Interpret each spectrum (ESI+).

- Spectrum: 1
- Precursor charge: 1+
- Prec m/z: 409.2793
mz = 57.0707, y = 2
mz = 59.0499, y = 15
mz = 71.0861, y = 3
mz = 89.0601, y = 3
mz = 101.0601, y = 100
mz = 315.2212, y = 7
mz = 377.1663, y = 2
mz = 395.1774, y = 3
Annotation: Ion C20H41O8+, likely [M+H]+ of C20H40O8; structure open. Retention 17.2 min.
Chance of each structure for C20H40O8 [M+H]+: CC(=O)OCC(C)OCC(C)OCC(C)OCC(C)OCC(C)OCC(C)O (in silico), p=0.05; CC(=O)OC(C)COC(C)COC(C)COC(C)COC(C)COC(C)CO (in silico), p=0.05; other, p=0.90
Peak assignments: 59.0499 C3H7O+; 101.0601 C5H9O2+

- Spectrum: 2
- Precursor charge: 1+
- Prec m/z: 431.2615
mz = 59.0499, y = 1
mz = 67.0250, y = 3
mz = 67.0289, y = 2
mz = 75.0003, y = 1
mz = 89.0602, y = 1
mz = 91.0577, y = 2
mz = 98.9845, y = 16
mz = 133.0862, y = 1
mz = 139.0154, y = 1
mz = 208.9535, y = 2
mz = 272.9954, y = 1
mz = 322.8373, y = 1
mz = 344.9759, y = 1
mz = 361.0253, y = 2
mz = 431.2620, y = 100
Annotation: Best ion formula, uncertain: C20H40NaO8+. This ion alone may not settle the call. Retention 17.1 min.
Peak assignments: 59.0499 C3H7O+; 89.0602 C4H9O2+; 133.0862 C6H13O3+; 431.2620 C20H40NaO8+ (precursor)

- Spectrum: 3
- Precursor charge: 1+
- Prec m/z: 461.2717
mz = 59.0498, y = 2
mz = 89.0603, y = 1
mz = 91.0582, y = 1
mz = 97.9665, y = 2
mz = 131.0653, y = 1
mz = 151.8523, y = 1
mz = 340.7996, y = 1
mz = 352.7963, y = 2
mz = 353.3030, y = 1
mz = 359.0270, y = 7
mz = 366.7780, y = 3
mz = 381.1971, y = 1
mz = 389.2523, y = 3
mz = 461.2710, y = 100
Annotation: Likely siloxane background ion. Retention 17.1 min.

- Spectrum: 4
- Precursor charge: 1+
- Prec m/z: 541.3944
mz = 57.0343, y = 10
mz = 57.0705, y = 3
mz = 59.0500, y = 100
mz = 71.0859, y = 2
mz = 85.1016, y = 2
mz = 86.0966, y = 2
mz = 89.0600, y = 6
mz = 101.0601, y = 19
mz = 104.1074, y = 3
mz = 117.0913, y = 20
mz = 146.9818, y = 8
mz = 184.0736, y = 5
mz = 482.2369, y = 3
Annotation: [M+H]+ of C27H56O10; probably PPG (9), CC(O)COC(C)COC(C)COC(C)COC(C)COC(C)COC(C)COC(C)COC(C)CO or a near isomer. Class: Organooxygen compounds. Retention 17.2 min.
Chance of each structure for C27H56O10 [M+H]+: PPG (9), CC(O)COC(C)COC(C)COC(C)COC(C)COC(C)COC(C)COC(C)COC(C)CO, p=0.45; other, p=0.55
Peak assignments: 57.0343 C3H5O+; 59.0500 C3H7O+; 89.0600 C4H9O2+; 101.0601 C5H9O2+; 117.0913 C6H13O2+

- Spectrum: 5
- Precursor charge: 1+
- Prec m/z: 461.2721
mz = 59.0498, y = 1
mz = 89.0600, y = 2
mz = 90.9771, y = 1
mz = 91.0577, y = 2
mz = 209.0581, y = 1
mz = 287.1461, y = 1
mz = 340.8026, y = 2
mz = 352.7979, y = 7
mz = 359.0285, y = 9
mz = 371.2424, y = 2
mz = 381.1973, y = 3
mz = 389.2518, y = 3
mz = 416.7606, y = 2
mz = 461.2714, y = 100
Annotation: Best ion formula, uncertain: C21H42NaO9+. This scan alone may not settle the call. Retention 17.2 min.

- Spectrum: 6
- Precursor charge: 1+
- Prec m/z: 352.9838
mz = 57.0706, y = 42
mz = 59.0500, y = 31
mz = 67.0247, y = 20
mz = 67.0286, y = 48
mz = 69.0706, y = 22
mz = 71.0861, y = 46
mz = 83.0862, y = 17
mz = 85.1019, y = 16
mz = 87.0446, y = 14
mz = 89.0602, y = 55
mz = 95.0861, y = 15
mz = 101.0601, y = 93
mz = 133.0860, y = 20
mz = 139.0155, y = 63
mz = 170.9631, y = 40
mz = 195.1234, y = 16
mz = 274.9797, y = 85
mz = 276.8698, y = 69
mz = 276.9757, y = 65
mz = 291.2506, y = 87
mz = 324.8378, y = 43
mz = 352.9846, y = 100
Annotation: By mass alone: 133.0860 C6H13O3+, 101.0601 C5H9O2+, 95.0861 C7H11+, 89.0602 C4H9O2+, 87.0446 C4H7O2+, 85.1019 C6H13+, 83.0862 C6H11+, 71.0861 C5H11+, 69.0706 C5H9+. Commonly read as 133.0860 (polyethylene glycol unit), 89.0602 (polyethylene glycol unit), though other structures fit. No formula scored well. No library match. Retention 17.2 min.

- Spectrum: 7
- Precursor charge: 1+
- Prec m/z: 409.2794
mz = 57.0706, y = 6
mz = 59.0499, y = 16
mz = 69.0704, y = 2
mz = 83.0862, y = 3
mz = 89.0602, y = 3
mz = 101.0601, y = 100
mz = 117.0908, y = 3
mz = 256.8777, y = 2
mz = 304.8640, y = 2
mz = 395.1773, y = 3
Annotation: Ion C20H41O8+, likely [M+H]+ of C20H40O8; structure open. Retention 17.3 min.
Chance of each structure for C20H40O8 [M+H]+: CC(=O)OCC(C)OCC(C)OCC(C)OCC(C)OCC(C)OCC(C)O (in silico), p=0.05; CC(=O)OC(C)COC(C)COC(C)COC(C)COC(C)COC(C)CO (in silico), p=0.05; other, p=0.90
Peak assignments: 57.0706 C4H9+; 59.0499 C3H7O+; 101.0601 C5H9O2+

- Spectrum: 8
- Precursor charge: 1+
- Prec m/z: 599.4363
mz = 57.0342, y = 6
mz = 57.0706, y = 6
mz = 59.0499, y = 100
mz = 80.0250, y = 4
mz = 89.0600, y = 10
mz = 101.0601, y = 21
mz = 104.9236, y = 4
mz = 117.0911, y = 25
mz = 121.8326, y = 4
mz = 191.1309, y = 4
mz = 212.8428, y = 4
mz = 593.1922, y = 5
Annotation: [M+H]+ of C30H62O11; a weak lead is CC(O)COC(C)COC(C)COC(C)COC(C)COCC(C)OCC(C)OCC(C)OCC(C)OCC(C)O or something close to it. Class: Organooxygen compounds. Retention 17.1 min.
Chance of each structure for C30H62O11 [M+H]+: PPG (10), CC(O)COC(C)COC(C)COC(C)COC(C)COC(C)COC(C)COC(C)COC(C)COC(C)CO, p=0.30; CC(O)COC(C)COC(C)COC(C)COC(C)COCC(C)OCC(C)OCC(C)OCC(C)OCC(C)O, p=0.13; other, p=0.57
Peak assignments: 57.0342 C3H5O+; 57.0706 C4H9+; 59.0499 C3H7O+; 89.0600 C4H9O2+; 101.0601 C5H9O2+; 117.0911 C6H13O2+

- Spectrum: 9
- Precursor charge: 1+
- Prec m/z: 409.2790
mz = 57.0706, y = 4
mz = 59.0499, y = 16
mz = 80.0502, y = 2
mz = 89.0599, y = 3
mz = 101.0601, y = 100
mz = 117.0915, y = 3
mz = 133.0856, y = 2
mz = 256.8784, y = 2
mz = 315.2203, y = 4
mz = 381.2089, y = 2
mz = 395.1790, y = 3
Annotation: Ion C20H41O8+, likely [M+H]+ of C20H40O8; structure open. Retention 17.1 min.
Chance of each structure for C20H40O8 [M+H]+: CC(=O)OCC(C)OCC(C)OCC(C)OCC(C)OCC(C)OCC(C)O (in silico), p=0.05; CC(=O)OC(C)COC(C)COC(C)COC(C)COC(C)COC(C)CO (in silico), p=0.05; other, p=0.90
Peak assignments: 59.0499 C3H7O+; 101.0601 C5H9O2+

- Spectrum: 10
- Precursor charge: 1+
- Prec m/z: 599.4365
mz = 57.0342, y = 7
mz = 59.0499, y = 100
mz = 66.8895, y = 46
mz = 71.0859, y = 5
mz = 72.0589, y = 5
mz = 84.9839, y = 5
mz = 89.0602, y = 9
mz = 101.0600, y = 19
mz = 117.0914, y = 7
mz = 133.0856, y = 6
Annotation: [M+H]+ of C30H62O11; a weak lead is CC(O)COC(C)COC(C)COC(C)COC(C)COCC(C)OCC(C)OCC(C)OCC(C)OCC(C)O or something close to it. Class: Organooxygen compounds. Retention 17.2 min.
Chance of each structure for C30H62O11 [M+H]+: PPG (10), CC(O)COC(C)COC(C)COC(C)COC(C)COC(C)COC(C)COC(C)COC(C)COC(C)CO, p=0.30; CC(O)COC(C)COC(C)COC(C)COC(C)COCC(C)OCC(C)OCC(C)OCC(C)OCC(C)O, p=0.13; other, p=0.57
Peak assignments: 57.0342 C3H5O+; 59.0499 C3H7O+; 71.0859 C5H11+; 89.0602 C4H9O2+; 101.0600 C5H9O2+; 117.0914 C6H13O2+; 133.0856 C6H13O3+

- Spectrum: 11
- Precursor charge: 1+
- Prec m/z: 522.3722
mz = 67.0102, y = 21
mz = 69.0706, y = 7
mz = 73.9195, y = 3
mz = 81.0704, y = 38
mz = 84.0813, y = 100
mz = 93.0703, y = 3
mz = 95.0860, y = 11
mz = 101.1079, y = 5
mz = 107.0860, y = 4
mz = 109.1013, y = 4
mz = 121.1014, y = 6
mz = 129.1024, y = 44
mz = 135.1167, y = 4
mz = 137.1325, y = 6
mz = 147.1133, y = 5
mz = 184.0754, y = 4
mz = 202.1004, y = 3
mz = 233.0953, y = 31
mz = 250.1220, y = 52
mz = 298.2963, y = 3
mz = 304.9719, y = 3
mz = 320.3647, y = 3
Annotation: Ion C29H52N3O3S+, likely [M+H]+ of C29H51N3O3S; structure open. Retention 17.2 min.
Chance of each structure for C29H51N3O3S [M+H]+: CC(C)=CCCC(C)=CCCC(C)=CCCC(C)=CCSCC(NC(=O)C(N)CCCCN)C(=O)O (in silico), p=0.22; other, p=0.78
Peak assignments: 69.0706 C5H9+; 81.0704 C6H9+; 84.0813 C5H10N+; 95.0860 C7H11+; 101.1079 C5H13N2+; 107.0860 C8H11+; 121.1014 C9H13+; 129.1024 C6H13N2O+; 137.1325 C10H17+; 147.1133 C6H15N2O2+; 250.1220 C9H20N3O3S+

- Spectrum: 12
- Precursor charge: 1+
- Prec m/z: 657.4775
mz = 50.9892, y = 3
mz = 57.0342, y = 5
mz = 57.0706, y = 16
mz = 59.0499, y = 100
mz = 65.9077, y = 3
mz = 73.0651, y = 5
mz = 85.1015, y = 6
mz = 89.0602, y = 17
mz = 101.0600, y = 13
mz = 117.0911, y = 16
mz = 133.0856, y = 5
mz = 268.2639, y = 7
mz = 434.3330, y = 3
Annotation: Tentatively PPG (11), CC(O)COC(C)COC(C)COC(C)COC(C)COC(C)COC(C)COC(C)COC(C)COC(C)COC(C)CO (C33H68O12, [M+H]+). Class: Organooxygen compounds. Retention 17.1 min.
Chance of each structure for C33H68O12 [M+H]+: PPG (11), CC(O)COC(C)COC(C)COC(C)COC(C)COC(C)COC(C)COC(C)COC(C)COC(C)COC(C)CO, p=0.68; other, p=0.32
Peak assignments: 57.0342 C3H5O+; 57.0706 C4H9+; 59.0499 C3H7O+; 73.0651 C4H9O+; 85.1015 C6H13+; 89.0602 C4H9O2+; 101.0600 C5H9O2+; 117.0911 C6H13O2+; 133.0856 C6H13O3+

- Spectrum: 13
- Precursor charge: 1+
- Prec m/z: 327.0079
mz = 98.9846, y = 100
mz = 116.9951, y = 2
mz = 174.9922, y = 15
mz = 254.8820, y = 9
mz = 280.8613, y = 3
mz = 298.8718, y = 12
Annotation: Best ion formula, uncertain: C9H19Cl3O4P+. Retention 17.1 min.

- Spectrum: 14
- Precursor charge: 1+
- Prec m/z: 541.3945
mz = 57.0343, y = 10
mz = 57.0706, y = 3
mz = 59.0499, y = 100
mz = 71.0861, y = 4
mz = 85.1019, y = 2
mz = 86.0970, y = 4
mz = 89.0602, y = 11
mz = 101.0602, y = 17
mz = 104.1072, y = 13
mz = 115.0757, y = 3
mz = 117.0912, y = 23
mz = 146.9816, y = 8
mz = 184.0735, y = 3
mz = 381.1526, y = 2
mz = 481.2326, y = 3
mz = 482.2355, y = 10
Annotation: Tentatively PPG (9), CC(O)COC(C)COC(C)COC(C)COC(C)COC(C)COC(C)COC(C)COC(C)CO (C27H56O10, [M+H]+). Class: Organooxygen compounds. Retention 17.3 min.
Chance of each structure for C27H56O10 [M+H]+: PPG (9), CC(O)COC(C)COC(C)COC(C)COC(C)COC(C)COC(C)COC(C)COC(C)CO, p=0.69; other, p=0.31
Peak assignments: 57.0343 C3H5O+; 59.0499 C3H7O+; 89.0602 C4H9O2+; 101.0602 C5H9O2+; 117.0912 C6H13O2+

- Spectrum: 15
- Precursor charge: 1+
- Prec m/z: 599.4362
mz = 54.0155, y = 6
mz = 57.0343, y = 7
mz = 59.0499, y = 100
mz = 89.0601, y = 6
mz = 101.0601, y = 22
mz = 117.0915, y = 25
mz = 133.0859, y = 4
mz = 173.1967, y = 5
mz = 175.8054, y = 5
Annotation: [M+H]+ of C30H62O11; a weak lead is CC(O)COC(C)COC(C)COC(C)COC(C)COCC(C)OCC(C)OCC(C)OCC(C)OCC(C)O or something close to it. Class: Organooxygen compounds. Retention 17.3 min.
Chance of each structure for C30H62O11 [M+H]+: PPG (10), CC(O)COC(C)COC(C)COC(C)COC(C)COC(C)COC(C)COC(C)COC(C)COC(C)CO, p=0.30; CC(O)COC(C)COC(C)COC(C)COC(C)COCC(C)OCC(C)OCC(C)OCC(C)OCC(C)O, p=0.13; other, p=0.57
Peak assignments: 57.0343 C3H5O+; 59.0499 C3H7O+; 89.0601 C4H9O2+; 101.0601 C5H9O2+; 117.0915 C6H13O2+; 133.0859 C6H13O3+

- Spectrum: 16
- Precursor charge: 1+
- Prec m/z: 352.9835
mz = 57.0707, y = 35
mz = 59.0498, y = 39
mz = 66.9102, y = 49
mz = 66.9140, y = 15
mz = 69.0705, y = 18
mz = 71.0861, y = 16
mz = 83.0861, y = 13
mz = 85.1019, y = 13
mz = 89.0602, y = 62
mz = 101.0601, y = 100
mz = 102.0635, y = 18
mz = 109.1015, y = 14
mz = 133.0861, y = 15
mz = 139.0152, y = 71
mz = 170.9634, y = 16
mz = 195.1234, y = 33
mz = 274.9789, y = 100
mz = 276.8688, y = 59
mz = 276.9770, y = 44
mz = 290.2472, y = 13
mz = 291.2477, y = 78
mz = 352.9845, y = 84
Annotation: By mass alone: 133.0861 C6H13O3+, 109.1015 C8H13+, 101.0601 C5H9O2+, 89.0602 C4H9O2+, 85.1019 C6H13+, 83.0861 C6H11+, 71.0861 C5H11+, 69.0705 C5H9+, 59.0498 C3H7O+. Commonly read as 133.0861 (polyethylene glycol unit), 89.0602 (polyethylene glycol unit), though other structures fit. No formula scored well. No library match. Retention 17.1 min.

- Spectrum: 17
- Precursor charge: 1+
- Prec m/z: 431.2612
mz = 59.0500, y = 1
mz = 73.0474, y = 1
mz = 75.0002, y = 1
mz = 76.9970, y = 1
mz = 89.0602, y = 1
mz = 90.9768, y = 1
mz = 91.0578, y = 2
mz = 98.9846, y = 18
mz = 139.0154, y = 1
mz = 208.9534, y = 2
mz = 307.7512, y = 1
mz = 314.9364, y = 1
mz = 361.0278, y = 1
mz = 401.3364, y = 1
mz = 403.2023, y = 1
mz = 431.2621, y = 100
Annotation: Best ion formula, uncertain: C20H40NaO8+. This ion alone may not settle the call. Retention 17.3 min.
Peak assignments: 59.0500 C3H7O+; 89.0602 C4H9O2+; 431.2621 C20H40NaO8+ (precursor)

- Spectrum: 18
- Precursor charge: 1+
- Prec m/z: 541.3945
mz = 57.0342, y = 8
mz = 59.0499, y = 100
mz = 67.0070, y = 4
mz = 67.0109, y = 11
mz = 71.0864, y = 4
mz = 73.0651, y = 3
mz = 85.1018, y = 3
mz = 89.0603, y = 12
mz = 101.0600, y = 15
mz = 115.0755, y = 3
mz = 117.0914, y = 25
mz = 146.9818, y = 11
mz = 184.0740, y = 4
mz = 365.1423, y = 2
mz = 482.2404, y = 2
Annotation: Tentatively PPG (9), CC(O)COC(C)COC(C)COC(C)COC(C)COC(C)COC(C)COC(C)COC(C)CO (C27H56O10, [M+H]+). Class: Organooxygen compounds. Retention 17.1 min.
Chance of each structure for C27H56O10 [M+H]+: PPG (9), CC(O)COC(C)COC(C)COC(C)COC(C)COC(C)COC(C)COC(C)COC(C)CO, p=0.69; other, p=0.31
Peak assignments: 57.0342 C3H5O+; 59.0499 C3H7O+; 71.0864 C5H11+; 89.0603 C4H9O2+; 101.0600 C5H9O2+; 117.0914 C6H13O2+

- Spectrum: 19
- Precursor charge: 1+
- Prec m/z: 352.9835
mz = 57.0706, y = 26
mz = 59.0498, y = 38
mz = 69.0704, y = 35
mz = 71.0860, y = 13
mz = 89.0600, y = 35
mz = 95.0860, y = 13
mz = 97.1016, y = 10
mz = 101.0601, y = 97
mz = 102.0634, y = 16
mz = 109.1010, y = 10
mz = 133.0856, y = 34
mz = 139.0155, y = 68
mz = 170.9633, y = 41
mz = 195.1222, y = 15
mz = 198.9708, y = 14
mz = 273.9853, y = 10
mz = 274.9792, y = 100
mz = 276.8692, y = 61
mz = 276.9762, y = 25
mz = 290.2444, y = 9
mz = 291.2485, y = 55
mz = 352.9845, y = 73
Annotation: By mass alone: 109.1010 C8H13+, 101.0601 C5H9O2+, 97.1016 C7H13+, 95.0860 C7H11+, 89.0600 C4H9O2+, 71.0860 C5H11+, 69.0704 C5H9+, 59.0498 C3H7O+. Commonly read as 89.0600 (polyethylene glycol unit), though other structures fit. No formula scored well. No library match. Retention 17.3 min.

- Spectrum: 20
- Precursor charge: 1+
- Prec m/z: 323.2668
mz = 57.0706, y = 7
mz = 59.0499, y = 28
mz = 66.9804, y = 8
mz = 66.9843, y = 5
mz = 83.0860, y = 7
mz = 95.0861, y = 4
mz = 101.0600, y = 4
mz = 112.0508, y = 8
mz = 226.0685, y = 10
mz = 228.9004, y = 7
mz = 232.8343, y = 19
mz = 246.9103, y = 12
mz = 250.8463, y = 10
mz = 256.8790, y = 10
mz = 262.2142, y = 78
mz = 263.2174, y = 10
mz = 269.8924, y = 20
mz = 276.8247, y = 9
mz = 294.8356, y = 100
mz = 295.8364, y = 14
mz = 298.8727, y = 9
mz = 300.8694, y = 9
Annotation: By mass alone: 112.0508 C4H6N3O+, 83.0860 C6H11+, 59.0499 C3H7O+. No formula scored well. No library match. Retention 17.2 min.

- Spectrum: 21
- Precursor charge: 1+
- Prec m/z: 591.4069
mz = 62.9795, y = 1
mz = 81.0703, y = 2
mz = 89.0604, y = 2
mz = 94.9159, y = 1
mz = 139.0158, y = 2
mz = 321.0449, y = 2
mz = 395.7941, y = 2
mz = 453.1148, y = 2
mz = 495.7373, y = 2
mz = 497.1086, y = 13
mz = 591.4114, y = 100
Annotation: By mass alone: 89.0604 C4H9O2+, 81.0703 C6H9+. No formula scored well. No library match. Retention 17.3 min.

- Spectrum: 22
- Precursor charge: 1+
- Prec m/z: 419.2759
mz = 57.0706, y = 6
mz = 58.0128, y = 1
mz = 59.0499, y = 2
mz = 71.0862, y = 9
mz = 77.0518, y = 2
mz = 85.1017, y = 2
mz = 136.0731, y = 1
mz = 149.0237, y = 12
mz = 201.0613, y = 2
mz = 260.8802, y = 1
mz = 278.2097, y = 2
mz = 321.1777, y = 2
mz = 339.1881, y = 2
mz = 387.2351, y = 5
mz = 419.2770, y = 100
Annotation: By mass alone: 85.1017 C6H13+, 71.0862 C5H11+. No formula scored well. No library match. Retention 17.2 min.

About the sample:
Species: Vulcanidas insolatus
Mass spectrometer: Q Exactive
Preparation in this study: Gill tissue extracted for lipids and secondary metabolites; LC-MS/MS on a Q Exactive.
Sample: material: gill tissue
Data set: Bathymodiolus comp
